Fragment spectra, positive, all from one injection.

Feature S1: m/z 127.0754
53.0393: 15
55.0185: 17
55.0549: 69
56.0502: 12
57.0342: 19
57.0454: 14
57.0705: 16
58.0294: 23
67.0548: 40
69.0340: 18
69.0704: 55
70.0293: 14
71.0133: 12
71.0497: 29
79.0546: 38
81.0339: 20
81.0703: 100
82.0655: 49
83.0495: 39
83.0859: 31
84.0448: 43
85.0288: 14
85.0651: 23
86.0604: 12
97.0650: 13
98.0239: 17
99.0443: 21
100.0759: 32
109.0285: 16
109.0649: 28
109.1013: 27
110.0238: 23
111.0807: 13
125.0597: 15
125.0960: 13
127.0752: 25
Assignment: Precursor loses H2O to 109.0649, CO2 to 83.0859, CH2O2 to 81.0703, C2H4O2 to 67.0548. Low-mass fragments fit 125.0597 C7H9O2+, 111.0807 C7H11O+, 109.0649 C7H9O+, 99.0443 C5H7O2+, 97.0650 C6H9O+, 86.0604 C4H8NO+, 85.0651 C5H9O+, 85.0288 C4H5O2+, 84.0448 C4H6NO+, 83.0859 C6H11+, 83.0495 C5H7O+, 82.0655 C5H8N+, 81.0703 C6H9+, 81.0339 C5H5O+, 79.0546 C6H7+, 71.0497 C4H7O+, 71.0133 C3H3O2+, 70.0293 C3H4NO+, 69.0704 C5H9+, 69.0340 C4H5O+, 67.0548 C5H7+, 58.0294 C2H4NO+, 57.0705 C4H9+, 57.0454 C2H5N2+, 57.0342 C3H5O+, 56.0502 C3H6N+, 55.0549 C4H7+, 55.0185 C3H3O+, 53.0393 C4H5+. RT 0.1 min.

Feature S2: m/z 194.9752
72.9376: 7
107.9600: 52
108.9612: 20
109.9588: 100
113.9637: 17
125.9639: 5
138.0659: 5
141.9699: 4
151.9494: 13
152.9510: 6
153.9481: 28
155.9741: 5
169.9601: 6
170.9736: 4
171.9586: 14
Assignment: Likely inorganic or metal-containing ion. (p = 0.80). RT 0.3 min.

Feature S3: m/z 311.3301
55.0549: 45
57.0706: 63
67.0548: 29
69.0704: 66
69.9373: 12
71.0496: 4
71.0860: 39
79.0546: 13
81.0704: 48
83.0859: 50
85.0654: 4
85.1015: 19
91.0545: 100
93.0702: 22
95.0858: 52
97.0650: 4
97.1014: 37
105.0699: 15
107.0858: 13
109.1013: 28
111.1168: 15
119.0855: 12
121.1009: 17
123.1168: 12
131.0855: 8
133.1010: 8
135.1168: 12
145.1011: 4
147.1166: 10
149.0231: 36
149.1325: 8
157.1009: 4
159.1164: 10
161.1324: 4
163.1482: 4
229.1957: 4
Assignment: Best ion formula, uncertain: C21H43O+. (p = 0.60). RT 0.1 min.
Peak formulas, by exact mass: 55.0549 = C4H7+; 57.0706 = C4H9+; 67.0548 = C5H7+; 69.0704 = C5H9+; 71.0496 = C4H7O+; 71.0860 = C5H11+; 81.0704 = C6H9+; 83.0859 = C6H11+; 85.0654 = C5H9O+; 85.1015 = C6H13+; 95.0858 = C7H11+; 97.1014 = C7H13+; 109.1013 = C8H13+; 111.1168 = C8H15+; 123.1168 = C9H15+
Ranked candidates for C21H42O [M+H]+: 6Z-Heneicosen-11-ol, CCCCCC=CCCCC(O)CCCCCCCCCC, p=7%; henicos-1-en-10-ol, C=CCCCCCCCC(O)CCCCCCCCCCC, p=7%; 1-ethoxynonadec-9-ene, CCCCCCCCCC=CCCCCCCCCOCC, p=5%; henicos-9-en-11-ol, CCCCCCCCC=CC(O)CCCCCCCCCC (in silico), p=5%; none of these, p=76%

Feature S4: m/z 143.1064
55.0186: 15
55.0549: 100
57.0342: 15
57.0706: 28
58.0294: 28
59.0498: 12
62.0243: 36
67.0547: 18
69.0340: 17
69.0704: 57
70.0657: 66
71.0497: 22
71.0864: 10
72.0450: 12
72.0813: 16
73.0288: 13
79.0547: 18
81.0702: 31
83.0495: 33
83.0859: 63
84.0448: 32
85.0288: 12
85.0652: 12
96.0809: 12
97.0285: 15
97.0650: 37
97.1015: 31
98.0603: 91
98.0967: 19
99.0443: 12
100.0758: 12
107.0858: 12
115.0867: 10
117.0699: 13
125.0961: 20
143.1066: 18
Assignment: Precursor loses H2O to 125.0961, CH2O2 to 97.1015, C2H6O to 97.0650, C2H4O2 to 83.0859. Low-mass fragments fit 125.0961 C8H13O+, 115.0867 C5H11N2O+, 100.0758 C5H10NO+, 99.0443 C5H7O2+, 98.0967 C6H12N+, 98.0603 C5H8NO+, 97.1015 C7H13+, 97.0650 C6H9O+, 96.0809 C6H10N+, 85.0652 C5H9O+, 85.0288 C4H5O2+, 84.0448 C4H6NO+, 83.0859 C6H11+, 83.0495 C5H7O+, 81.0702 C6H9+, 73.0288 C3H5O2+, 72.0813 C4H10N+, 72.0450 C3H6NO+, 71.0497 C4H7O+, 70.0657 C4H8N+, 69.0704 C5H9+, 69.0340 C4H5O+, 67.0547 C5H7+, 59.0498 C3H7O+, 57.0706 C4H9+, 57.0342 C3H5O+, 55.0549 C4H7+, 55.0186 C3H3O+. RT 0.0 min.

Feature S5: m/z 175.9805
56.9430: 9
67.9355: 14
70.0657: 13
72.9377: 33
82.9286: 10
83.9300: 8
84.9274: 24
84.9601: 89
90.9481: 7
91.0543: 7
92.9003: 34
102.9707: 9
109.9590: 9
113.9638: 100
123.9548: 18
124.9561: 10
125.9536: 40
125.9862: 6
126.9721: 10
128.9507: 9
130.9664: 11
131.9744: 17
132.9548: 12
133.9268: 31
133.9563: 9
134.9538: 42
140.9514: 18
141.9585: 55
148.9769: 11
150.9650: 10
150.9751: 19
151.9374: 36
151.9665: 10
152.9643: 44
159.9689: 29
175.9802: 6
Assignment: Likely inorganic or metal-containing ion. (p = 0.65). RT 0.3 min.

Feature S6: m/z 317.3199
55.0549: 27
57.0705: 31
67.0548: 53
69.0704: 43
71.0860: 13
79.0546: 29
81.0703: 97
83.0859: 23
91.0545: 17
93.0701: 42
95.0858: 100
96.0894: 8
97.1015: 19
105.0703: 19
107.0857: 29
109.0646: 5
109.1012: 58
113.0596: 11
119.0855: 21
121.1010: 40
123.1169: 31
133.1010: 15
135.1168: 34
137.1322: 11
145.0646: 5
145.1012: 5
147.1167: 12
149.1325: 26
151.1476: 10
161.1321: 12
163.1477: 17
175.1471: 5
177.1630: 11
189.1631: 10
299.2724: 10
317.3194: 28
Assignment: Best ion formula, uncertain: C23H41+. (p = 0.81). RT 0.2 min.
Peak formulas, by exact mass: 55.0549 = C4H7+; 57.0705 = C4H9+; 67.0548 = C5H7+; 69.0704 = C5H9+; 71.0860 = C5H11+; 79.0546 = C6H7+; 81.0703 = C6H9+; 83.0859 = C6H11+; 91.0545 = C7H7+; 93.0701 = C7H9+; 95.0858 = C7H11+; 97.1015 = C7H13+; 105.0703 = C8H9+; 107.0857 = C8H11+; 109.1012 = C8H13+; 119.0855 = C9H11+; 121.1010 = C9H13+; 123.1169 = C9H15+; 133.1010 = C10H13+; 135.1168 = C10H15+; 137.1322 = C10H17+; 147.1167 = C11H15+; 149.1325 = C11H17+; 151.1476 = C11H19+; 161.1321 = C12H17+; 163.1477 = C12H19+; 177.1630 = C13H21+; 189.1631 = C14H21+; 317.3194 = C23H41+ (precursor)

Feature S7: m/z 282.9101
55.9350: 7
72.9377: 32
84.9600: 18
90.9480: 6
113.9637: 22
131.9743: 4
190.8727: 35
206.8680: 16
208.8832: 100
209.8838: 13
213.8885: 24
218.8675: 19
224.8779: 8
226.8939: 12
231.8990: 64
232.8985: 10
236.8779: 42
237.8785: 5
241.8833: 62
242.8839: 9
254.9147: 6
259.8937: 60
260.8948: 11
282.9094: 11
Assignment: Likely inorganic or metal-containing ion. (p = 0.80). RT 0.3 min.

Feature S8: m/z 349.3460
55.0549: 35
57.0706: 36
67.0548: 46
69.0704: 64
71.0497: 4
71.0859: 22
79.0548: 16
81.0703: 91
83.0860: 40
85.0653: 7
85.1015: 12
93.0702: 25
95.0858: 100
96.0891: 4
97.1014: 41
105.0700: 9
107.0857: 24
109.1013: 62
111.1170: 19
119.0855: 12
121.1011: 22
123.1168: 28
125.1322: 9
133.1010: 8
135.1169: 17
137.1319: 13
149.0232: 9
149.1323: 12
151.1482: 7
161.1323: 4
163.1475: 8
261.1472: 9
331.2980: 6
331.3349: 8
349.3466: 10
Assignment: Tentatively the lipid FA 24:1 (C24H46O2, [M+H-H2O]+). (p = 0.51). RT 0.2 min.
Peak formulas, by exact mass: 55.0549 = C4H7+; 57.0706 = C4H9+; 67.0548 = C5H7+; 69.0704 = C5H9+; 71.0497 = C4H7O+; 71.0859 = C5H11+; 79.0548 = C6H7+; 81.0703 = C6H9+; 83.0860 = C6H11+; 85.0653 = C5H9O+; 85.1015 = C6H13+; 93.0702 = C7H9+; 95.0858 = C7H11+; 97.1014 = C7H13+; 105.0700 = C8H9+; 107.0857 = C8H11+; 109.1013 = C8H13+; 111.1170 = C8H15+; 119.0855 = C9H11+; 121.1011 = C9H13+; 123.1168 = C9H15+; 125.1322 = C9H17+; 133.1010 = C10H13+; 135.1169 = C10H15+; 137.1319 = C10H17+; 149.1323 = C11H17+; 151.1482 = C11H19+; 161.1323 = C12H17+; 163.1475 = C12H19+; 331.3349 = C24H43+ (H2O lost); 349.3466 = C24H45O+ (precursor)

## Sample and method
Mass spectrometer: Q Exactive Plus
Preparation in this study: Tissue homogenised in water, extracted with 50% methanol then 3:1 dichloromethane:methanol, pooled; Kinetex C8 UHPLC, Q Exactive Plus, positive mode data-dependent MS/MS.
Run type: pooled QC
Method: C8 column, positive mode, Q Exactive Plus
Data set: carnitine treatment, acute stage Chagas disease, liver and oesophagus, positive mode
